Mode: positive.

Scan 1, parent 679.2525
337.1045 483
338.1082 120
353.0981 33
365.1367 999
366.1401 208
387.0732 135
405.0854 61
Ion formula probably C38H40NaO10+. This ion alone may not settle the call. (p = 0.74). Elutes at 6.2 min.
Fragment ions: 387.0732: C19H15O9+

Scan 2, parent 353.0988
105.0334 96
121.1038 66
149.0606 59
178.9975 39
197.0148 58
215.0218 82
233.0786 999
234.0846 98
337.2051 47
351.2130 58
Ion C18H18NaO6+, likely [M+Na]+ of C18H18O6; structure open. A better scan would help confirm this. (p = 0.84). Elutes at 6.2 min.
Fragment ions: 149.0606: C9H9O2+; 105.0334: C7H5O+
Possible structures for C18H18O6 [M+Na]+ (probability): O=C(OCCOCCOC(=O)c1ccccc1O)c1ccccc1 (in silico) 0.18; none of these 0.82

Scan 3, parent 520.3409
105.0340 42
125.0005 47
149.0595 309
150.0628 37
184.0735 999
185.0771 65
Likely the lipid LPC 18:2 (C26H50NO7P, [M+H]+). (p = 0.81). Elutes at 6.2 min.
Fragment ions: 149.0595: C9H9O2+; 125.0005: C2H6O4P+; 105.0340: C7H5O+

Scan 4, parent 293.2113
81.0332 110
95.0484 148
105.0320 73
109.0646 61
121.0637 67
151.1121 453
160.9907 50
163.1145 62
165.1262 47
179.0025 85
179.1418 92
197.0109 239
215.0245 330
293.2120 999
Composition C18H29O3+; not identified further. A better scan would help confirm this. (p = 0.97). Elutes at 6.3 min.
Fragment ions: 293.2120: C18H29O3+ precursor; 179.1418: C12H19O+; 165.1262: C11H17O+; 151.1121: C10H15O+; 121.0637: C8H9O+; 109.0646: C7H9O+; 105.0320: C7H5O+; 95.0484: C6H7O+; 81.0332: C5H5O+
Possible structures for C18H28O3 [M+H]+ (probability): FA 18:4+1O, CCC=CCC1C(=O)C=CC1CCCCCCCC(=O)O 0.06; 8-[5-[(E)-hex-1-enyl]furan-2-yl]octanoic acid, CCCCC=Cc1ccc(CCCCCCCC(=O)O)o1 0.05; none of these 0.89

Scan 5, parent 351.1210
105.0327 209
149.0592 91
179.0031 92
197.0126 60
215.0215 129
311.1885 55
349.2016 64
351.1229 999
Ion formula probably C19H20NaO5+. Elutes at 6.3 min.

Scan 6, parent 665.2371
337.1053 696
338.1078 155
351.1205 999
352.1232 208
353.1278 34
Formula candidates: C39H37O10+, score 0.16. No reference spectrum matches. Elutes at 6.3 min.

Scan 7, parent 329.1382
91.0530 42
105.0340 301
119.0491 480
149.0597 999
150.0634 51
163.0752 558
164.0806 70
Tentatively 2-(2-benzoyloxyethoxy)ethyl 4-methylbenzoate, Cc1ccc(C(=O)OCCOCCOC(=O)c2ccccc2)cc1 (C19H20O5, [M+H]+). (p = 0.62). Elutes at 6.4 min.
Fragment ions: 163.0752: C10H11O2+; 149.0597: C9H9O2+; 119.0491: C8H7O+; 105.0340: C7H5O+; 91.0530: C7H7+
Possible structures for C19H20O5 [M+H]+ (probability): 2-(2-benzoyloxyethoxy)ethyl 4-methylbenzoate, Cc1ccc(C(=O)OCCOCCOC(=O)c2ccccc2)cc1 0.62; none of these 0.38

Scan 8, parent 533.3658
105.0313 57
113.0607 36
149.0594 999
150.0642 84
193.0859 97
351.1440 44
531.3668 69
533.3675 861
Ion formula probably C26H54NaO9+. This ion alone may not settle the call. (p = 0.62). Elutes at 6.4 min.
Fragment ions: 533.3675: C26H54NaO9+ precursor; 193.0859: C11H13O3+; 149.0594: C9H9O2+

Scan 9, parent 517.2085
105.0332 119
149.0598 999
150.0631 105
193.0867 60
Ion formula probably C27H33O10+. (p = 0.90). Elutes at 6.5 min.
Fragment ions: 193.0867: C11H13O3+; 149.0598: C9H9O2+; 105.0332: C7H5O+

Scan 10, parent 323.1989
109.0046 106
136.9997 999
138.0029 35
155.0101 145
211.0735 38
[M+H]+ of C15H31O5P, probably butyl 3-dibutoxyphosphorylpropanoate, CCCCOC(=O)CCP(=O)(OCCCC)OCCCC. (p = 0.72). Elutes at 6.5 min.
Fragment ions: 155.0101: C3H8O5P+; 136.9997: C3H6O4P+; 109.0046: C2H6O3P+
Possible structures for C15H31O5P [M+H]+ (probability): butyl 3-dibutoxyphosphorylpropanoate, CCCCOC(=O)CCP(=O)(OCCCC)OCCCC 0.72; none of these 0.28

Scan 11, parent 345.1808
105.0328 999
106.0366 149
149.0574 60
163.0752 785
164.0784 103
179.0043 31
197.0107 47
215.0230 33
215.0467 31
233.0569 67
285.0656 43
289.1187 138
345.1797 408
Ion C15H31NaO5P+, likely [M+Na]+ of C15H31O5P; structure open. A better scan would help confirm this. (p = 0.73). Elutes at 6.5 min.
Fragment ions: 345.1797: C15H31NaO5P+ precursor; 289.1187: C11H23NaO5P+ (C4H8 lost); 233.0569: C7H15NaO5P+; 163.0752: C10H11O2+; 105.0328: C7H5O+
Possible structures for C15H31O5P [M+Na]+ (probability): butyl 3-dibutoxyphosphorylpropanoate, CCCCOC(=O)CCP(=O)(OCCCC)OCCCC 0.33; butyl 2-dibutoxyphosphorylpropanoate, CCCCOC(=O)C(C)P(=O)(OCCCC)OCCCC 0.05; none of these 0.62

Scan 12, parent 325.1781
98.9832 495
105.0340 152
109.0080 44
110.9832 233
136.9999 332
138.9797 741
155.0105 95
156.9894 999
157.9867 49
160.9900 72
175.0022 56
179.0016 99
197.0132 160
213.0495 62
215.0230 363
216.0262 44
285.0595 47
Ion C14H30O6P+, likely [M+H]+ of C14H29O6P; structure open. (p = 0.76). Elutes at 6.5 min.
Fragment ions: 213.0495: C6H14O6P+; 156.9894: C2H6O6P+; 138.9797: C2H4O5P+; 136.9999: C3H6O4P+; 110.9832: CH4O4P+; 105.0340: C7H5O+; 98.9832: H4O4P+
Possible structures for C14H29O6P [M+H]+ (probability): CCCCOC(=O)COP(=O)(OCCCC)OCCCC (in silico) 0.10; none of these 0.90

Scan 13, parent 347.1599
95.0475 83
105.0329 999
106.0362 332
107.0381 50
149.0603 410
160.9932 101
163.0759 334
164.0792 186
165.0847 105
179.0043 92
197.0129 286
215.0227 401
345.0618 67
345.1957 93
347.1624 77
Ion formula probably C14H29NaO6P+. A better scan would help confirm this. (p = 0.72). Elutes at 6.6 min.
Fragment ions: 163.0759: C10H11O2+; 149.0603: C9H9O2+; 105.0329: C7H5O+

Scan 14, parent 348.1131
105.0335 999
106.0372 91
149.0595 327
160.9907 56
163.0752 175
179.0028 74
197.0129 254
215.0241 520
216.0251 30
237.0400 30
Formula: undetermined. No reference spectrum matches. Elutes at 6.6 min.

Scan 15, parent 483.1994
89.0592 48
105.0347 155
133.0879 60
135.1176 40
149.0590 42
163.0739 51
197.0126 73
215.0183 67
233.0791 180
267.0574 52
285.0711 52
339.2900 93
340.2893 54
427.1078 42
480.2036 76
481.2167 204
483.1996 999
Fragments with one fitting formula: 135.1176 C10H15+, 89.0592 C4H9O2+. Formula: undetermined. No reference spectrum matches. Elutes at 6.7 min.

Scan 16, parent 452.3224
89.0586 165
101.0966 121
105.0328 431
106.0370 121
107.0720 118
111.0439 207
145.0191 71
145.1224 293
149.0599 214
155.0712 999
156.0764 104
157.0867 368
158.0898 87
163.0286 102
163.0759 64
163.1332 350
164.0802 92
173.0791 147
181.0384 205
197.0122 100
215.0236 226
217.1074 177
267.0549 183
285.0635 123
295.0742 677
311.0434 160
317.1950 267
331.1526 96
Tentatively Bis[2-(2-butoxyethoxy)ethyl] hexandioate, CCCCOCCOCCOC(=O)CCCCC(=O)OCCOCCOCCCC (C22H42O8, [M+NH4]+). (p = 0.64). Elutes at 6.7 min.
Fragment ions: 217.1074: C10H17O5+; 173.0791: C8H13O4+; 163.1332: C8H19O3+; 163.0759: C10H11O2+; 157.0867: C8H13O3+; 155.0712: C8H11O3+; 149.0599: C9H9O2+; 145.1224: C8H17O2+; 111.0439: C6H7O2+; 105.0328: C7H5O+; 101.0966: C6H13O+; 89.0586: C4H9O2+
Possible structures for C22H42O8 [M+NH4]+ (probability): Bis[2-(2-butoxyethoxy)ethyl] hexandioate, CCCCOCCOCCOC(=O)CCCCC(=O)OCCOCCOCCCC 0.64; bis[2-[2-(2-methylpropoxy)ethoxy]ethyl] hexanedioate, CC(C)COCCOCCOC(=O)CCCCC(=O)OCCOCCOCC(C)C 0.05; none of these 0.31

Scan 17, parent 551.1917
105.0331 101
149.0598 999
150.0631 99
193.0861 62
Composition C30H31O10+; not identified further. Likely class: Benzene and substituted derivatives. A better scan would help confirm this. (p = 0.95). Elutes at 6.7 min.
Fragment ions: 193.0861: C11H13O3+; 149.0598: C9H9O2+; 105.0331: C7H5O+

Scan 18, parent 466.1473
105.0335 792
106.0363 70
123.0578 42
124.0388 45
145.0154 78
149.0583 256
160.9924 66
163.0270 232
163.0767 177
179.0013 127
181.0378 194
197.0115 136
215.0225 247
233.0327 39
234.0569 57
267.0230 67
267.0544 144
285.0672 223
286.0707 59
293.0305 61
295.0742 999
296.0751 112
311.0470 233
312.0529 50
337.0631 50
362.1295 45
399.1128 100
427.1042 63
Formula candidates: C20H24N3O10+, score 0.23. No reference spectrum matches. Elutes at 6.7 min.

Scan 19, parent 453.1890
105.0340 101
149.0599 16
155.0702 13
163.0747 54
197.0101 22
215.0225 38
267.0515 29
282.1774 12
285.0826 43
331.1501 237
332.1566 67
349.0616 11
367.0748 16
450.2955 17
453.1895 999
Ion C24H30NaO7+, likely [M+Na]+ of C24H30O7; structure open. (p = 0.70). Elutes at 6.7 min.
Fragment ions: 453.1895: C24H30NaO7+ precursor; 367.0748: C18H16NaO7+ (C6H14 lost); 267.0515: C12H11O7+; 163.0747: C10H11O2+; 155.0702: C8H11O3+; 149.0599: C9H9O2+; 105.0340: C7H5O+
Possible structures for C24H30O7 [M+Na]+ (probability): CC(COCCOCCOCC(C)OC(=O)c1ccccc1)OC(=O)c1ccccc1 0.26; O=C(OCCCOCCOCCOCCCOC(=O)c1ccccc1)c1ccccc1 (in silico) 0.03; none of these 0.71

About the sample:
Organism: Homo sapiens
Instrument: maXis
Preparation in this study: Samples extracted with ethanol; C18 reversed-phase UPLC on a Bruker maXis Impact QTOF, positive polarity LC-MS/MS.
Method: C18 RP-UPLC maXis Impact positive mode
Material: oral cavity swab
Clinical group: healthy late preterm infant
MassIVE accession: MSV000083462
